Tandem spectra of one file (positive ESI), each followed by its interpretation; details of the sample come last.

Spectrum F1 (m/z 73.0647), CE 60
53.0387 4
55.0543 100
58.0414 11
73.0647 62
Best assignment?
C4H9O+; most likely C4H8O as [M+H]+. No structure assigned. Class: Organooxygen compounds. Retention 879 s.
Peak formulas, by exact mass: 73.0647 = precursor; 55.0543 = C4H7+ (loss of H2O)
Possible structures for C4H8O [M+H]+ (probability): Butanone, CCC(C)=O, p=0.29; 2-methylpropanal, CC(C)C=O, p=0.11; none of these, p=0.60

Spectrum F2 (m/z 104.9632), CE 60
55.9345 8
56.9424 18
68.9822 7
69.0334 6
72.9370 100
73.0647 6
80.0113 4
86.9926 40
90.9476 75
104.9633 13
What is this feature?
Reads as inorganic or metal-containing ion. Retention 882 s.

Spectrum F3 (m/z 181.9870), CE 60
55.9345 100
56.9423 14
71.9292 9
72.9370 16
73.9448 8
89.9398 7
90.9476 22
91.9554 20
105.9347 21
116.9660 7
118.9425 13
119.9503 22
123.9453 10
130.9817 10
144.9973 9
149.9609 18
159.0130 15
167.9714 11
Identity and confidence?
Reads as inorganic or metal-containing ion. Retention 883 s.

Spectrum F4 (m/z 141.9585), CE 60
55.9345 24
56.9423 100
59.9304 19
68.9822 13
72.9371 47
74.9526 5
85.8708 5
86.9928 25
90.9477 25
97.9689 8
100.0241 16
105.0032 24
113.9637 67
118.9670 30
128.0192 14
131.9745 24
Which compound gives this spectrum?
Reads as inorganic or metal-containing ion. Retention 884 s.

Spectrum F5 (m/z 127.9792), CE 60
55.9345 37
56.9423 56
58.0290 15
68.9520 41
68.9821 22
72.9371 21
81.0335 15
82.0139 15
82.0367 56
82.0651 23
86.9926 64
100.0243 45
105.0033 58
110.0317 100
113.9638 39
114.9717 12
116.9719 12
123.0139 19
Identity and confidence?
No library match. Formula: undetermined. Retention 884 s.

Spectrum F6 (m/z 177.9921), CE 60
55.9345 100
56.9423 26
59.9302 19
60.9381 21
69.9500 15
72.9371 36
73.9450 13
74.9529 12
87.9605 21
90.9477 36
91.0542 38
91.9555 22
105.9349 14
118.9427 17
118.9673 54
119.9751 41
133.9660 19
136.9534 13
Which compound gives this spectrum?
Reads as inorganic or metal-containing ion. The spectrum may be mixed. Retention 886 s.

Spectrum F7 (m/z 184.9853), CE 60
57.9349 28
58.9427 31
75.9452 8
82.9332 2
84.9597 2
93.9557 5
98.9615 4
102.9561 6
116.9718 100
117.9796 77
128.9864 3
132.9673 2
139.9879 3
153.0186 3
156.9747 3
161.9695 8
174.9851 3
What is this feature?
Reads as inorganic or metal-containing ion. Retention 887 s.

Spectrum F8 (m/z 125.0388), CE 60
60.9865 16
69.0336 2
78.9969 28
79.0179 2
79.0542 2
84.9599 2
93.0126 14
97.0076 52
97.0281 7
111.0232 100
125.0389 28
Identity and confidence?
Reads as aluminium adduct ion (AlC2H10O4+). Retention 888 s.

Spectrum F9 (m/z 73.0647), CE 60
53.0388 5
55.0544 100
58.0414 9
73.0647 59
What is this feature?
C4H9O+; most likely C4H8O as [M+H]+. No structure assigned. Class: Organooxygen compounds. Retention 888 s.
Peak formulas, by exact mass: 73.0647 = precursor; 55.0544 = C4H7+ (loss of H2O)
Possible structures for C4H8O [M+H]+ (probability): Butanone, CCC(C)=O, p=0.29; 2-methylpropanal, CC(C)C=O, p=0.11; none of these, p=0.60

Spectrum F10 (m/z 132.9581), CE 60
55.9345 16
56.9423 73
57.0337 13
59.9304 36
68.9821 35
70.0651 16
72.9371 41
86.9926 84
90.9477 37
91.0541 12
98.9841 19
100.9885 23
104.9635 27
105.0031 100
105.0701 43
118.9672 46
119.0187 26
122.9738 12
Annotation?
Reads as iron adduct ion (FeC2H5O3+). A better scan would help confirm this. The spectrum may be mixed. Retention 889 s.

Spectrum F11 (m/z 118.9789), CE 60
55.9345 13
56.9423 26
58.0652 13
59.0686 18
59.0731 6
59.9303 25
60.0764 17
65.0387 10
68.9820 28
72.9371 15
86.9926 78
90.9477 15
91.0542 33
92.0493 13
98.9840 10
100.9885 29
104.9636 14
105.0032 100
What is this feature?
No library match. Formula: undetermined. The spectrum may be mixed. Retention 891 s.

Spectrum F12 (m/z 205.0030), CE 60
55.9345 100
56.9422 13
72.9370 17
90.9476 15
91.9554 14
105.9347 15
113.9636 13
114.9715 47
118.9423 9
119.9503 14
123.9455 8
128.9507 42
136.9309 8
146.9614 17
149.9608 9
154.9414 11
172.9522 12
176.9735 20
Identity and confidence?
Reads as inorganic or metal-containing ion. Retention 894 s.

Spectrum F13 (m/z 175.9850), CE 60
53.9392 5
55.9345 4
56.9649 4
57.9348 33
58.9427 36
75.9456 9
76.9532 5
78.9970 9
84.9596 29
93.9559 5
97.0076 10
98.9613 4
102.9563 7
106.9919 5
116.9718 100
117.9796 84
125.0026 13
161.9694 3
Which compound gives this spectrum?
Reads as inorganic or metal-containing ion. Retention 894 s.

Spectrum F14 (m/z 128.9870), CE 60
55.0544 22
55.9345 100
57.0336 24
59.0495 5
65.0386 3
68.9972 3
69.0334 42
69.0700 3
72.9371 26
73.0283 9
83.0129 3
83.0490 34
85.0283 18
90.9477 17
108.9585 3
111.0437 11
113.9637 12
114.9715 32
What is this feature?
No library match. Formula: undetermined. The spectrum may be mixed. Retention 894 s.

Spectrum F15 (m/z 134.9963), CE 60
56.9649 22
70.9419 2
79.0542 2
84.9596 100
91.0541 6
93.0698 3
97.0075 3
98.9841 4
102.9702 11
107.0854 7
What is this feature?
Reads as calcium adduct ion (CaC2H7O4+). The spectrum may be mixed. Retention 895 s.

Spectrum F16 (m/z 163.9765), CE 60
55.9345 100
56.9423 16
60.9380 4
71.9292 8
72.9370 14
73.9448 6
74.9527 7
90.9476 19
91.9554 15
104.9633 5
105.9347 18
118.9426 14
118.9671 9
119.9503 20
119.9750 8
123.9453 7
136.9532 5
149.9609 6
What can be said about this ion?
Reads as inorganic or metal-containing ion. Retention 895 s.

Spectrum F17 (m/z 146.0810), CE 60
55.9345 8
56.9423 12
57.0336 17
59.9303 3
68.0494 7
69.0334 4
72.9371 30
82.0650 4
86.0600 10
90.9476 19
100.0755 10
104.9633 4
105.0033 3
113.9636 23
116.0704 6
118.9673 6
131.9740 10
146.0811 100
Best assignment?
Best ion formula, uncertain: C6H12NO3+. Retention 896 s.

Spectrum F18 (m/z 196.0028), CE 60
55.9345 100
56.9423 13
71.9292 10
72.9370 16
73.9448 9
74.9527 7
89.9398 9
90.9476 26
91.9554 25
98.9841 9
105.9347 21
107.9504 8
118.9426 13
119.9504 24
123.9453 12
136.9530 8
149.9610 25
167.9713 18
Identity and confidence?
Reads as inorganic or metal-containing ion. Retention 897 s.

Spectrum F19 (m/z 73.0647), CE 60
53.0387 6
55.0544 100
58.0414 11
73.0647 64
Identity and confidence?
C4H9O+; most likely C4H8O as [M+H]+. No structure assigned. Class: Organooxygen compounds. Retention 897 s.
Peak formulas, by exact mass: 73.0647 = precursor; 55.0544 = C4H7+ (loss of H2O)
Possible structures for C4H8O [M+H]+ (probability): Butanone, CCC(C)=O, p=0.29; 2-methylpropanal, CC(C)C=O, p=0.11; none of these, p=0.60

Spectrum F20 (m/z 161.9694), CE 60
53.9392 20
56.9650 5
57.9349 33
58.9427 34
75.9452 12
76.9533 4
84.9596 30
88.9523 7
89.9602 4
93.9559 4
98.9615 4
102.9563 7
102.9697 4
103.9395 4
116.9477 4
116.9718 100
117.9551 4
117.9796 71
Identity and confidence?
Reads as inorganic or metal-containing ion. The spectrum may be mixed. Retention 897 s.

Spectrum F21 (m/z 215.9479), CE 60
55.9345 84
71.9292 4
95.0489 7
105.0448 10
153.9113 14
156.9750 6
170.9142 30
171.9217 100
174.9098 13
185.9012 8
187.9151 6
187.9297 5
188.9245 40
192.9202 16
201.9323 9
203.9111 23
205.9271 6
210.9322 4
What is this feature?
Reads as inorganic or metal-containing ion. Retention 898 s.

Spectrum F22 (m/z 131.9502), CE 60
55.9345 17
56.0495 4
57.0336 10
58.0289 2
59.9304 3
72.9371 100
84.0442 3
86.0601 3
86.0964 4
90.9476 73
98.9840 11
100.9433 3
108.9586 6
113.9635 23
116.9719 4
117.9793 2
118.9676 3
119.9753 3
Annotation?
Reads as inorganic or metal-containing ion. The spectrum may be mixed. Retention 898 s.

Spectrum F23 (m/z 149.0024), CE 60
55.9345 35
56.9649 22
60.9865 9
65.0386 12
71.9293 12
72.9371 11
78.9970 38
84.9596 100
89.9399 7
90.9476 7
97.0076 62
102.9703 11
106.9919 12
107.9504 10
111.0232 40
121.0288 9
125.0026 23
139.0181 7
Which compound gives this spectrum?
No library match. Formula: undetermined. The spectrum may be mixed. Retention 899 s.

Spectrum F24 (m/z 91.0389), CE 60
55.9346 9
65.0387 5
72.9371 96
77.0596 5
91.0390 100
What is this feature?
C3H7O3+; most likely C3H6O3 as [M+H]+. No structure assigned. Retention 899 s.

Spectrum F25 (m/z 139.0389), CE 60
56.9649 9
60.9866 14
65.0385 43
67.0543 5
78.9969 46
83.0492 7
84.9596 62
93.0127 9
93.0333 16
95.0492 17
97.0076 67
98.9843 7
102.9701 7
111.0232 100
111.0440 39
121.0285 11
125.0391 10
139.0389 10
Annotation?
Best ion formula, uncertain: C7H7O3+. Much of the strong signal is not assigned to this ion. The spectrum may be mixed. Retention 899 s.

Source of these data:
Species: Quercus ilex
Acquired on: Thermo Q Exactive Orbitrap
Sample metadata: treatment: control (watered, not inoculated); method: positive mode; time: day 12; material: leaf; chromatography: Reversed phase; ACQUITY UPLC BEH C18 (100 x 2.1mm,1.7um)
Dataset: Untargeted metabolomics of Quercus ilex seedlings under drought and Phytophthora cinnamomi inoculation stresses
